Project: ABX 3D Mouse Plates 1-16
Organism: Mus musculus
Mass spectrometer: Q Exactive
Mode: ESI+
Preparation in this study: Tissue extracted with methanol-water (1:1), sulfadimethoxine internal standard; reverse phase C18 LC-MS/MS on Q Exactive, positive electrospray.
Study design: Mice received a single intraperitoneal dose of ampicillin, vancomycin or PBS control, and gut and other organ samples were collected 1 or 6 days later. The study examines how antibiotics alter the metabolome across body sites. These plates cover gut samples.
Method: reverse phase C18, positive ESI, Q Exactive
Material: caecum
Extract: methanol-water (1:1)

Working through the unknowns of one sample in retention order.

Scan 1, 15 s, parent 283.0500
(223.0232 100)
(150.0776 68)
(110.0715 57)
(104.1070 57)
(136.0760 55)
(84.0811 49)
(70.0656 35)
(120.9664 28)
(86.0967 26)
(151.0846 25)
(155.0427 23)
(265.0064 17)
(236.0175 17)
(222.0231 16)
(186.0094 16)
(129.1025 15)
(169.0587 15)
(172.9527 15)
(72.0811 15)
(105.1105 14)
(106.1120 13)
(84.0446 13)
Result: Fragments with one fitting formula: 136.0760 C8H10NO+, 110.0715 C5H8N3+, 84.0446 C4H6NO+, 72.0811 C4H10N+, 70.0656 C4H8N+.

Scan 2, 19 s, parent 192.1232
(192.1232 100) "C8H18NO4+ precursor"
(164.9848 33)
(74.0604 25) "C3H8NO+"
(72.0811 24) "C4H10N+"
(70.0654 16) "C4H8N+"
(60.0813 15) "C3H10N+"
(87.0442 14) "C4H7O2+"
(84.0810 10) "C5H10N+"
(110.0713 10)
(60.0450 10) "C2H6NO+"
(146.0611 6)
(136.0756 6)
(128.0706 6) "C6H10NO2+ (loss of C2H8O2)"
(186.9678 5)
(186.9297 5)
(116.9635 5)
(175.1194 5)
(84.0445 4) "C4H6NO+"
(146.1178 4) "C7H16NO2+ (loss of CH2O2)"
(148.9895 4)
(146.0815 4) "C6H12NO3+ (loss of C2H6O)"
(56.0499 3) "C3H6N+"
Result: The ion is C8H18NO4+. Estimated probability 0.98.
Candidates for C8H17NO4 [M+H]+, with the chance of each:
27% CC(C)C(NC(C)C(O)O)C(=O)O
73% other

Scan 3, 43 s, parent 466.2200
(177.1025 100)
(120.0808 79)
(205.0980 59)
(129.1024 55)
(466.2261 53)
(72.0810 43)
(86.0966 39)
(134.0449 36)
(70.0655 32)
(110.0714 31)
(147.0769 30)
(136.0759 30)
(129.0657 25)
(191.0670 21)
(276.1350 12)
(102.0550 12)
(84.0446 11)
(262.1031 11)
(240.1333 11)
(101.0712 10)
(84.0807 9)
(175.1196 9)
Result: Fragments with one fitting formula: 147.0769 C5H11N2O3+, 136.0759 C8H10NO+, 129.0657 C5H9N2O2+, 120.0808 C8H10N+, 110.0714 C5H8N3+, 102.0550 C4H8NO2+, 101.0712 C4H9N2O+, 86.0966 C5H12N+, 84.0807 C5H10N+, 84.0446 C4H6NO+, 72.0810 C4H10N+, 70.0655 C4H8N+.

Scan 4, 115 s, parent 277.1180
(120.0809 100) "C8H10N+"
(231.1127 25) "C13H15N2O2+ (loss of CH2O2)"
(118.0687 22)
(84.0446 22) "C4H6NO+"
(86.0966 22) "C5H12N+"
(70.0654 21) "C4H8N+"
(84.0809 11) "C5H10N+"
(259.1078 9) "C14H15N2O3+ (loss of H2O)"
(110.0718 8)
(72.0811 5) "C4H10N+"
(136.0760 5) "C8H10NO+"
(186.0914 5) "C12H12NO+ (loss of C2H5NO3)"
(188.0710 4) "C11H10NO2+ (loss of C3H7NO2)"
(129.1022 4)
(253.8817 3)
(143.1180 3)
(180.8898 3)
(102.0548 3)
(139.1252 2)
(91.0274 2)
Result: Tentatively 3-(5-benzyl-3,6-dioxopiperazin-2-yl)propanoic acid, O=C(O)CCC1NC(=O)C(Cc2ccccc2)NC1=O or a related isomer (C14H16N2O4, [M+H]+). Class: Carboxylic acids and derivatives. Estimated probability 0.65.
Candidates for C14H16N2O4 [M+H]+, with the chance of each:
65% 3-(5-benzyl-3,6-dioxopiperazin-2-yl)propanoic acid, O=C(O)CCC1NC(=O)C(Cc2ccccc2)NC1=O
35% other

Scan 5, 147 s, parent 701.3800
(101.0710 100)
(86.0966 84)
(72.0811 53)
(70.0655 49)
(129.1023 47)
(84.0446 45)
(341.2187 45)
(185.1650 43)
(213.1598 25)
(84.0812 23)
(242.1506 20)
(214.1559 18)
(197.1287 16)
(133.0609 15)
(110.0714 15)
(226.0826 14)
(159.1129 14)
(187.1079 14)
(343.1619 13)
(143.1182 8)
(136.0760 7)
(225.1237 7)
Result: Fragments with one fitting formula: 159.1129 C7H15N2O2+, 143.1182 C7H15N2O+, 136.0760 C8H10NO+, 110.0714 C5H8N3+, 101.0710 C4H9N2O+, 86.0966 C5H12N+, 84.0812 C5H10N+, 84.0446 C4H6NO+, 72.0811 C4H10N+, 70.0655 C4H8N+.

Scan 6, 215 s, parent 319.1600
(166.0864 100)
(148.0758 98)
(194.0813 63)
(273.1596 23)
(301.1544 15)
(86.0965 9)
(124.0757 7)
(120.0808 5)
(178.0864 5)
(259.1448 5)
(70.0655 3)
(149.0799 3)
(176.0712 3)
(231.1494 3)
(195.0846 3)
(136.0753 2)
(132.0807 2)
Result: Fragments with one fitting formula: 124.0757 C7H10NO+, 86.0965 C5H12N+.

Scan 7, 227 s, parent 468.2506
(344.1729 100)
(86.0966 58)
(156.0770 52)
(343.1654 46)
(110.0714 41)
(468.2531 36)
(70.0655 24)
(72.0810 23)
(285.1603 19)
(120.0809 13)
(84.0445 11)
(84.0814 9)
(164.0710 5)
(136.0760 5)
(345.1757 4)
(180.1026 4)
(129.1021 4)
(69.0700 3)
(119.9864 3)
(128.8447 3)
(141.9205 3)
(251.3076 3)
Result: Fragments with one fitting formula: 156.0770 C6H10N3O2+, 120.0809 C8H10N+, 110.0714 C5H8N3+, 86.0966 C5H12N+, 84.0814 C5H10N+, 84.0445 C4H6NO+, 72.0810 C4H10N+, 70.0655 C4H8N+. Candidate ion formulas, none certain: C26H34N3O5+ (91% of fragment height).

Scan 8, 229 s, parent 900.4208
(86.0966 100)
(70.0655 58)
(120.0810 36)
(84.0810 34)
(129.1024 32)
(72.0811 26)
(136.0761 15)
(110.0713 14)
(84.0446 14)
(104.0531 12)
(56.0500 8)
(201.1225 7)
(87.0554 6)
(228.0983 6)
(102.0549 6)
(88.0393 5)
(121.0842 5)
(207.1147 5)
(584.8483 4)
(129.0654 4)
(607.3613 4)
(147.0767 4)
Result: Fragments with one fitting formula: 136.0761 C8H10NO+, 120.0810 C8H10N+, 110.0713 C5H8N3+, 102.0549 C4H8NO2+, 88.0393 C3H6NO2+, 87.0554 C3H7N2O+, 86.0966 C5H12N+, 84.0810 C5H10N+, 84.0446 C4H6NO+, 72.0811 C4H10N+, 70.0655 C4H8N+, 56.0500 C3H6N+.

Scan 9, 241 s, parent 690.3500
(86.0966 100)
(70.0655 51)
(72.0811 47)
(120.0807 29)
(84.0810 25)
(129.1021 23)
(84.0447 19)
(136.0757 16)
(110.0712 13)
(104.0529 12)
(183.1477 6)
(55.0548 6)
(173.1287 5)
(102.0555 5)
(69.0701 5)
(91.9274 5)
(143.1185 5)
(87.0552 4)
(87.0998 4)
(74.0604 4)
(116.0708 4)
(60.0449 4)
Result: Fragments with one fitting formula: 173.1287 C8H17N2O2+, 136.0757 C8H10NO+, 120.0807 C8H10N+, 110.0712 C5H8N3+, 102.0555 C4H8NO2+, 86.0966 C5H12N+, 84.0810 C5H10N+, 84.0447 C4H6NO+, 72.0811 C4H10N+, 70.0655 C4H8N+, 55.0548 C4H7+.

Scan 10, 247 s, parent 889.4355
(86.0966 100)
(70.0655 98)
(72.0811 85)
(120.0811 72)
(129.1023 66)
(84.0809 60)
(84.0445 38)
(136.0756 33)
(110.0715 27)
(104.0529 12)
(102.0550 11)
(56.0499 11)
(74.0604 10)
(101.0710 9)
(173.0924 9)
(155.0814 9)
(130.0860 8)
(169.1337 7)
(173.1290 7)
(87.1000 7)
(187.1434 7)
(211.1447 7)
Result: Fragments with one fitting formula: 173.0924 C7H13N2O3+, 169.1337 C9H17N2O+, 136.0756 C8H10NO+, 120.0811 C8H10N+, 110.0715 C5H8N3+, 102.0550 C4H8NO2+, 101.0710 C4H9N2O+, 86.0966 C5H12N+, 84.0809 C5H10N+, 84.0445 C4H6NO+, 74.0604 C3H8NO+, 72.0811 C4H10N+, 70.0655 C4H8N+, 56.0499 C3H6N+.

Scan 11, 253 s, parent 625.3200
(86.0965 100) "C5H12N+"
(70.0655 53) "C4H8N+"
(72.0811 42) "C4H10N+"
(120.0810 33) "C8H10N+"
(84.0808 25) "C5H10N+"
(129.1024 24)
(136.0760 11) "C8H10NO+"
(110.0711 9) "C5H8N3+"
(500.2399 8) "C26H34N3O7+"
(84.0446 8) "C4H6NO+"
(171.1490 7) "C9H19N2O+"
(185.1654 6) "C10H21N2O+"
(115.0875 6) "C5H11N2O+"
(130.0851 6)
(93.9446 6)
(56.0500 5) "C3H6N+"
Result: Tentative composition C28H45N6O10+. The call may need more than this one scan. Estimated probability 0.63.
Candidates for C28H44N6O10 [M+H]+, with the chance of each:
11% CC(NC(=O)C(NC(=O)C(NC(=O)C(NC(=O)C(Cc1ccccc1)NC(=O)C(N)CO)C(C)C)C(C)O)C(C)O)C(=O)O (in silico)
89% other

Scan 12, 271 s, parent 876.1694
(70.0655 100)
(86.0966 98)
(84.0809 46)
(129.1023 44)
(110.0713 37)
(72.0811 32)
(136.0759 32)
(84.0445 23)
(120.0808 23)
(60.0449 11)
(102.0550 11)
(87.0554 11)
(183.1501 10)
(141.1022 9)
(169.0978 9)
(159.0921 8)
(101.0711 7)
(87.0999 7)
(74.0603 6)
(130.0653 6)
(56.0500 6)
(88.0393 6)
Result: Fragments with one fitting formula: 159.0921 C10H11N2+, 141.1022 C7H13N2O+, 136.0759 C8H10NO+, 130.0653 C9H8N+, 120.0808 C8H10N+, 110.0713 C5H8N3+, 102.0550 C4H8NO2+, 101.0711 C4H9N2O+, 88.0393 C3H6NO2+, 87.0554 C3H7N2O+, 86.0966 C5H12N+, 84.0809 C5H10N+, 84.0445 C4H6NO+, 74.0603 C3H8NO+, 72.0811 C4H10N+, 70.0655 C4H8N+, 60.0449 C2H6NO+, 56.0500 C3H6N+.

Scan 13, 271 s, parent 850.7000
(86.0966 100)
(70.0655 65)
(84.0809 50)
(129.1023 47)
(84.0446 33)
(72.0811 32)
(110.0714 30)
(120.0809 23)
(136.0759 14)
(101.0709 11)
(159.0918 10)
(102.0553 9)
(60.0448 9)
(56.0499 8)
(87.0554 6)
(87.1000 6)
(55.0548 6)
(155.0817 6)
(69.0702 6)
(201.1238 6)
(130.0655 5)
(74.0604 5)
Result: Fragments with one fitting formula: 159.0918 C10H11N2+, 155.0817 C7H11N2O2+, 136.0759 C8H10NO+, 130.0655 C9H8N+, 120.0809 C8H10N+, 110.0714 C5H8N3+, 102.0553 C4H8NO2+, 101.0709 C4H9N2O+, 87.0554 C3H7N2O+, 86.0966 C5H12N+, 84.0809 C5H10N+, 84.0446 C4H6NO+, 74.0604 C3H8NO+, 72.0811 C4H10N+, 70.0655 C4H8N+, 69.0702 C5H9+, 60.0448 C2H6NO+, 56.0499 C3H6N+, 55.0548 C4H7+.

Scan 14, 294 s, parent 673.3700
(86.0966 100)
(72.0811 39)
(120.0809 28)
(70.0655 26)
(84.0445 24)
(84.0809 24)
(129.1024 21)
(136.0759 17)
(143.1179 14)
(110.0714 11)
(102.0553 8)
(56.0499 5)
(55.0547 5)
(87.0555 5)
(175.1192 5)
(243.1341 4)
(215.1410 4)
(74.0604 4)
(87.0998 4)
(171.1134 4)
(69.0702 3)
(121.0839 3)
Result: Fragments with one fitting formula: 143.1179 C7H15N2O+, 136.0759 C8H10NO+, 120.0809 C8H10N+, 110.0714 C5H8N3+, 102.0553 C4H8NO2+, 87.0555 C3H7N2O+, 86.0966 C5H12N+, 84.0809 C5H10N+, 84.0445 C4H6NO+, 72.0811 C4H10N+, 70.0655 C4H8N+, 56.0499 C3H6N+, 55.0547 C4H7+.
